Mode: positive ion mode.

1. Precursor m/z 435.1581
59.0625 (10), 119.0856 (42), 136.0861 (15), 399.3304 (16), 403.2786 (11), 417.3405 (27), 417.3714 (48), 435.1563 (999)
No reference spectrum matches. No formula scored well. Fragments with one fitting formula: 136.0861 C7H10N3+, 119.0856 C9H11+. Elutes at 76 s.

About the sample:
This injection: run type: pooled QC
Dataset: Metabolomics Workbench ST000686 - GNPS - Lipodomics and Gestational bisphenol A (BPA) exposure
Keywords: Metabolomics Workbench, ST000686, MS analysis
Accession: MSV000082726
